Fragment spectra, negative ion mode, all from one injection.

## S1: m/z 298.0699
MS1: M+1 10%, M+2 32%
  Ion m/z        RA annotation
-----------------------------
  202.079       999
  244.082       877 C10H14NO6-
  262.093       812 C10H16NO7-
  298.070       688 C10H17ClNO7- precursor
  154.051       559 C7H8NO3-
  203.086       496
  110.061       388 C6H8NO-
  124.040       231 C6H6NO2-
  152.071       182 C8H10NO2-
   59.014       135 C2H3O2-
  184.062       102 C8H10NO4-
   58.030        93 C2H4NO-
   57.034        87  C3H5O-
   82.030        87 C4H4NO-
  202.057        72
  119.035        54 C4H7O4-
  140.072        50 C7H10NO2-
  201.071        41
   64.078        39
   58.035        33
ID: Ion formula probably C10H17ClNO7-. Observed at 5.0 min. Energy setting: 33.

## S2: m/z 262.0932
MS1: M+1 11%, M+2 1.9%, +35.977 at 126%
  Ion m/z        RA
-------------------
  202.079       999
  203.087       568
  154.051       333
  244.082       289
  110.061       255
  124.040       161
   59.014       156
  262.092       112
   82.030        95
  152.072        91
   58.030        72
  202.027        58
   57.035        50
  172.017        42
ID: Ion C10H16NO7-, likely [M-H]- of C10H17NO7; structure open. Some main peaks are unassigned, so the spectrum may be mixed. Observed at 5.0 min. Energy setting: 33.

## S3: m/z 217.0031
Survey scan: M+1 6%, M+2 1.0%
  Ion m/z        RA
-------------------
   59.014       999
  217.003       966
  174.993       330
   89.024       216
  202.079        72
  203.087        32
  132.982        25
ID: Losses from the precursor: C2H2O to 174.993. By mass alone: 89.024 C3H5O3-, 59.014 C2H3O2-. Often a marker: 89.024 (lactate); isomers are possible. Candidate ion formulas, none certain: C4H11O6P2- 0.25. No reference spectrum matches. Observed at 5.0 min. Energy setting: 33.

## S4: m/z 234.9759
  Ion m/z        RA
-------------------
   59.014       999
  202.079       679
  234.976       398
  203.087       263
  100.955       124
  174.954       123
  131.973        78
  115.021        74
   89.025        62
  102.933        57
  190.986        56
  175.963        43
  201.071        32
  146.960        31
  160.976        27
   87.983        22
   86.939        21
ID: Losses from the precursor: C2H4O2 to 174.954. By mass alone: 59.014 C2H3O2-. No confident formula. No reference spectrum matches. Observed at 5.1 min. Energy setting: 33.

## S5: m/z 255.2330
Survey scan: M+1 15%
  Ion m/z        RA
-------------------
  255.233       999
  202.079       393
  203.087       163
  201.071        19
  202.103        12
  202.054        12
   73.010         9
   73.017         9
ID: Ion C16H31O2-, likely [M-H]- of C16H32O2; structure open. Observed at 5.1 min. Energy setting: 33.

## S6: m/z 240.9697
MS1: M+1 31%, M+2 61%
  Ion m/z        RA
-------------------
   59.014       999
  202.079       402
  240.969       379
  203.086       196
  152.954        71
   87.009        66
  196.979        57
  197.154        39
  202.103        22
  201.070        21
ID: No confident formula. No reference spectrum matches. Observed at 5.1 min. Energy setting: 33.

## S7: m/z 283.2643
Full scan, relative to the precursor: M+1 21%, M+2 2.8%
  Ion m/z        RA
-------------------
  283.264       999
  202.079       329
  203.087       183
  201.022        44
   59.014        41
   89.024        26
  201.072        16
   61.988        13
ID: Ion C18H35O2-, likely [M-H]- of C18H36O2; structure open. Observed at 5.1 min. Energy setting: 33.

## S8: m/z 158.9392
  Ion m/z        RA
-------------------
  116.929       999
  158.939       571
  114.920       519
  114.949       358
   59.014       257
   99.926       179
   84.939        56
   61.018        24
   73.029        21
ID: Reads as inorganic or metal-containing ion. Observed at 5.1 min. Energy setting: 33.

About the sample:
Mass spectrometer: Thermo Orbitrap Exploris 120
Run type: pooled QC
This injection: material: Colon; chromatography: HILIC; ACQUITY UPLC BEH Amide (150 x 2.1 mm, 1.7 μm)
Study: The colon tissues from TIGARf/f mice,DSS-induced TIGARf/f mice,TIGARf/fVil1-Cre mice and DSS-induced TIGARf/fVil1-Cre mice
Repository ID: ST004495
